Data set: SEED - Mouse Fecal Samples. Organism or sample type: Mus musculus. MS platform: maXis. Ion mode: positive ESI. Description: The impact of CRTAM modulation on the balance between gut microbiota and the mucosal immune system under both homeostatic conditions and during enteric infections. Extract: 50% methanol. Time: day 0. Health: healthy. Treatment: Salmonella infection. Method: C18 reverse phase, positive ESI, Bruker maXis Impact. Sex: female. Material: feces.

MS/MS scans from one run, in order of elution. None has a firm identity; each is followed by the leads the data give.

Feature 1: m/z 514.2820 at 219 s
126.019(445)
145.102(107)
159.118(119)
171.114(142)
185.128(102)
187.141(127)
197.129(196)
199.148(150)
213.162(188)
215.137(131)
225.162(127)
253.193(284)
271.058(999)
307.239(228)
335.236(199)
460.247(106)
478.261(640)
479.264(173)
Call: Ion C26H44NO7S+, likely [M+H]+ of C26H43NO7S; structure open. (p = 0.83).
Ranked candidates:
- 6% CC(C=CC(=O)NCCS(=O)(=O)O)C1CCC2C3C(O)C(O)C4CC(O)CCC4(C)C3CCC12C as [M+H]+
- 6% CC(CC(O)C(=O)NCCS(=O)(=O)O)C1CCC2C3C(O)CC4CC(O)CCC4(C)C3CC(O)C12C as [M+H-H2O]+
- 88% not listed

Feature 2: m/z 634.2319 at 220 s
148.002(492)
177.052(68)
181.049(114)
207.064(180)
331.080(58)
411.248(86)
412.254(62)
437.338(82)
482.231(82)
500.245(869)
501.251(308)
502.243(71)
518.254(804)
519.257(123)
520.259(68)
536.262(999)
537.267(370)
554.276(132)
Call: Main product ions: 554.276 C26H45NNaO8S+, 536.262 C26H43NNaO7S+. Ion C26H45NNaO11S2+, likely [M+Na]+ of C26H45NO11S2; structure open. Class: Steroids and steroid derivatives. (p = 0.89)

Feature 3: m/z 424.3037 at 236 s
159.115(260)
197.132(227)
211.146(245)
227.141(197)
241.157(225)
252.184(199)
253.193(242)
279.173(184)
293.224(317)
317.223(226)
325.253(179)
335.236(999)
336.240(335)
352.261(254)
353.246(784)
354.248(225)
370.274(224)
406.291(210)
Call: Fragments: 353.246 C24H33O2+, 335.236 C24H31O+, 293.224 C22H29+. Ion C24H42NO5+, likely [M+H]+ of C24H41NO5; structure open. Class: Steroids and steroid derivatives. (p = 0.73).
Ranked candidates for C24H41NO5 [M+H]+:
- 10% CC(CCC(N)=O)C1CCC2C3C(O)C(O)C4CC(O)CCC4(C)C3CC(O)C12C (in silico)
- 3% CC(CCC(N)=O)C1CCC2C3C(O)CC4CC(O)CC(O)C4(C)C3CC(O)C12C (in silico)
- 87% not listed

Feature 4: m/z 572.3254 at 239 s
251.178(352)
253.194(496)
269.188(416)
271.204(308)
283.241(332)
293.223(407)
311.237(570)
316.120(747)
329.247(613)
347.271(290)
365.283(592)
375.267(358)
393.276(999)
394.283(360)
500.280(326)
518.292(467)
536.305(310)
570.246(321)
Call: Ion C29H50NO8S+, likely [M+H]+ of C29H49NO8S; structure open. (p = 0.75)

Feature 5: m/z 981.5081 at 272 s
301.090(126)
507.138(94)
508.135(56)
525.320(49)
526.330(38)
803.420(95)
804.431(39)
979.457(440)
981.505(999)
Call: Ion formula C48H78NaO19+; adduct and structure open. This ion alone may not settle the call.

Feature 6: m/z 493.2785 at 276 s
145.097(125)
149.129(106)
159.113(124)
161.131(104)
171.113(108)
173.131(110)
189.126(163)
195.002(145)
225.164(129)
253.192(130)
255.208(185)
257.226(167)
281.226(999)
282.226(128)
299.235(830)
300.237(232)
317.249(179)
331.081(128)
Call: Assigned ions: 299.235 C21H31O+, 281.226 C21H29+. Ion formula probably C27H41O8+. (p = 0.88).
Ranked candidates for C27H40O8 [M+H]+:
- 8% CC(=O)C1CCC2C3CC=C4CC(OC5OC(C(=O)O)C(O)C(O)C5O)CCC4(C)C3CCC12C (in silico)
- 7% CC(=O)C1CCC2C3CC=C4CC(OC(=O)C(O)C(O)C(O)C(O)C=O)CCC4(C)C3CCC12C (in silico)
- 85% not listed

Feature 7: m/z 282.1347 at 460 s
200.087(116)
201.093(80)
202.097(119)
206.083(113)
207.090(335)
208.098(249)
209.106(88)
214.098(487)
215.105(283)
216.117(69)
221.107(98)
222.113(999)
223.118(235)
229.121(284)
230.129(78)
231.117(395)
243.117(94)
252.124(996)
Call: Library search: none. No formula scored well. Neutral losses: CH2O to 252.124, C2H4O2 to 222.113.

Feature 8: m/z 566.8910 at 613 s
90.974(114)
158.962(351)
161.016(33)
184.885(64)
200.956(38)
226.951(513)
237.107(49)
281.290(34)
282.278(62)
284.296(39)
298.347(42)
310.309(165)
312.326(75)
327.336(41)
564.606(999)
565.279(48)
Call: Likely inorganic or metal-containing ion. (p = 0.80)
